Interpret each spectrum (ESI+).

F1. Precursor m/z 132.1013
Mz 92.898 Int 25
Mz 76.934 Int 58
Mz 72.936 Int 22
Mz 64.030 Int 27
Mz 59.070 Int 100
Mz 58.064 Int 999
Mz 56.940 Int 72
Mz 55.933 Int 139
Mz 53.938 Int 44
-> C6H14NO2+; most likely C6H13NO2 as [M+H]+. No structure assigned. Likely class: Carboxylic acids and derivatives. Retention 0.0 min.
Assigned peaks: 58.064: C3H8N+ (loss of C3H6O2)

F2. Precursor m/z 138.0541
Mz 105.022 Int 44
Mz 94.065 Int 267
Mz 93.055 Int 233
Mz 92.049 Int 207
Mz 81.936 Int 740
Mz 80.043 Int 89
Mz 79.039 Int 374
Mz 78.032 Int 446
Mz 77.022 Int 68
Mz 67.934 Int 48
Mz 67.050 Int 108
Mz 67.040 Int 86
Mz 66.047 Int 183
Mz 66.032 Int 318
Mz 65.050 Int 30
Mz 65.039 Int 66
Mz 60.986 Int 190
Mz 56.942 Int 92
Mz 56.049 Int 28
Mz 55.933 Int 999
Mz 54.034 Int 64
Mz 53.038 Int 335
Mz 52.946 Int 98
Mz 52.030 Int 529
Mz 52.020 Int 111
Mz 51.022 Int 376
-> The ion is C7H8NO2+. Much of the strong signal is not assigned to this ion. Retention 0.0 min.

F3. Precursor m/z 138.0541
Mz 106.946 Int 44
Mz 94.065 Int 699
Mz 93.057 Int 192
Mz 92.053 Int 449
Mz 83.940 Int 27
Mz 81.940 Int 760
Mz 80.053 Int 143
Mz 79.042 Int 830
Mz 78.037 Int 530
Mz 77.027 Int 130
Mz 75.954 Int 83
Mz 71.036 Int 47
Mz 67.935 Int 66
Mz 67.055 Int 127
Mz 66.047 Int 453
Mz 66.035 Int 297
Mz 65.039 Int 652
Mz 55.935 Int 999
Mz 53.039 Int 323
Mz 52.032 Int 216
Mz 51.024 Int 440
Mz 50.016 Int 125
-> The ion is C7H8NO2+. Likely class: Pyridines and derivatives. A better scan would help confirm this. Retention 0.1 min.
Assigned peaks: 94.065: C6H8N+ (loss of CO2); 67.055: C5H7+ (loss of C2HNO2); 66.035: C4H4N+ (loss of C3H4O2); 65.039: C5H5+ (loss of C2H3NO2); 53.039: C4H5+ (loss of C3H3NO2); 51.024: C4H3+ (loss of C3H5NO2)

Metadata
Species named by the depositors: Marine sponges, algae and tunicates
Study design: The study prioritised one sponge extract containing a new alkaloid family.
Extract: n-BuOH partition of EtOH extract
Material: marine sponge n-BuOH extract
Method: UPLC-QTOF MS/MS, Agilent 6545
Study: Marine Specimens Lab
Repository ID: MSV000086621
